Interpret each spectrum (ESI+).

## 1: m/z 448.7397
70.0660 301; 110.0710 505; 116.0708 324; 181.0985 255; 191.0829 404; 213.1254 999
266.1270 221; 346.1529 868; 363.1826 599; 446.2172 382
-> Small ions: 116.0708 C5H10NO2+, 70.0660 C4H8N+. Possible markers: 70.0660 (proline immonium). No confident formula. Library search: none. It comes off at 175 s.

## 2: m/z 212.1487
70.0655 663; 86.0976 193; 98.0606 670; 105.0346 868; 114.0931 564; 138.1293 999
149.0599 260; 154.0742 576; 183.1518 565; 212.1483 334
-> Tentative composition C11H19N2O2+. What was isolated is the M+1 isotope of that ion. Estimated probability 0.60. It comes off at 177 s.

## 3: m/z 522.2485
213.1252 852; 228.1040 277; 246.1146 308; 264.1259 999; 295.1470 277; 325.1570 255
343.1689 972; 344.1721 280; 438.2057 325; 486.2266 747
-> Ion C25H36N3O9+, likely [M+H]+ of C25H35N3O9; structure open. Class: Carboxylic acids and derivatives. A better scan would help confirm this. Estimated probability 0.86. It comes off at 178 s.
Peaks:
  486.2266 C25H32N3O7+ loss of 2 H2O
  438.2057 C24H28N3O5+ loss of CH8O4
  246.1146 C14H16NO3+
  228.1040 C14H14NO2+
  213.1252 C10H17N2O3+
Possible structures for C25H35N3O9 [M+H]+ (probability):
  O=C(CNC(Cc1ccccc1)C(=O)N1CCCC1C(=O)N1CCCC1C(=O)O)C(O)C(O)C(O)CO (in silico), p=12%
  O=C(O)C1CCCN1C(=O)C1CCCN1C(=O)C(Cc1ccccc1)NCC1(O)OC(CO)C(O)C1O (in silico), p=3%
  something else, p=85%

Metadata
Organism: Homo sapiens
Mass spectrometer: maXis
Preparation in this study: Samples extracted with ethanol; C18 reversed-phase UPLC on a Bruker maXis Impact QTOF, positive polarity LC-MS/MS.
Clinical group: healthy late preterm infant
Material: feces
Method: C18 RP-UPLC maXis Impact positive mode
Keywords: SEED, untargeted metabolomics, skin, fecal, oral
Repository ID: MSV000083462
